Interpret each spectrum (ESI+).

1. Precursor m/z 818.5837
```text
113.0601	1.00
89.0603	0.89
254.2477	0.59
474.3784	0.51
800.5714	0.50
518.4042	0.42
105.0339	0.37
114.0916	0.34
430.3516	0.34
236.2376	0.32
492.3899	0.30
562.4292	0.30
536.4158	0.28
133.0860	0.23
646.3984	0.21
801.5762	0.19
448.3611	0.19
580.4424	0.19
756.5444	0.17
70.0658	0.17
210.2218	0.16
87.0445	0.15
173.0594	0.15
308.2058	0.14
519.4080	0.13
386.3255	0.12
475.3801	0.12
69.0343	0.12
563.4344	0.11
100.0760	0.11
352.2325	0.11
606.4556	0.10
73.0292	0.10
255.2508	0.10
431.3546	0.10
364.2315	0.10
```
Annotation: Low-mass fragments fit 114.0916 C6H12NO+, 113.0601 C6H9O2+, 100.0760 C5H10NO+, 89.0603 C4H9O2+, 87.0445 C4H7O2+, 73.0292 C3H5O2+, 70.0658 C4H8N+, 69.0343 C4H5O+. No confident formula. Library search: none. RT 20.5 min.

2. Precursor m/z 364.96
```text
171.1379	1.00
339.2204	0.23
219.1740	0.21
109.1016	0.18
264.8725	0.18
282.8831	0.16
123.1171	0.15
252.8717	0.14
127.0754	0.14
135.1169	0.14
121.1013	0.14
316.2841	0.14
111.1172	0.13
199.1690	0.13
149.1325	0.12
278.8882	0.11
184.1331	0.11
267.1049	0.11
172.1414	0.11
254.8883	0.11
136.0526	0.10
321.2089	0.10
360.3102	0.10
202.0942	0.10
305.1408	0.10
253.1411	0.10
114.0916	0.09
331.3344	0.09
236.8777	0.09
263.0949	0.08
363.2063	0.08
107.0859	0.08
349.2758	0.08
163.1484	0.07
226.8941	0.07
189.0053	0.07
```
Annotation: Low-mass fragments fit 163.1484 C12H19+, 149.1325 C11H17+, 135.1169 C10H15+, 123.1171 C9H15+, 121.1013 C9H13+, 114.0916 C6H12NO+, 111.1172 C8H15+, 109.1016 C8H13+, 107.0859 C8H11+. No confident formula. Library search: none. RT 20.5 min.

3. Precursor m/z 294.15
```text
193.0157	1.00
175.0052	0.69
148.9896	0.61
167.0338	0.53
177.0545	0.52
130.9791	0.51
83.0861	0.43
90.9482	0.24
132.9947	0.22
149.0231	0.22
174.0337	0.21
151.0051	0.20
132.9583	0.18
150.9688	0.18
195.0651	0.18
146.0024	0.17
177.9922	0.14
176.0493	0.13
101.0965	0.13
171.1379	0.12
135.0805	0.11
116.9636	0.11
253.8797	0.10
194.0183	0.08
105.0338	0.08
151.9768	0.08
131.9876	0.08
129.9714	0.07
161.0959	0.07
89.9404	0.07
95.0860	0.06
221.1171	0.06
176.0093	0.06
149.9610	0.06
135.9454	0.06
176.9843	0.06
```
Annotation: Low-mass fragments fit 101.0965 C6H13O+, 95.0860 C7H11+, 83.0861 C6H11+. No confident formula. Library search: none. RT 20.5 min.

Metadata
Sample origin: Theonella swinhoei
Instrument: Q Exactive
Preparation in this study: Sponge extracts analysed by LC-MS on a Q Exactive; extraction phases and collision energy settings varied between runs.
Data set: Theonella swinhoei (white chemotype)
Repository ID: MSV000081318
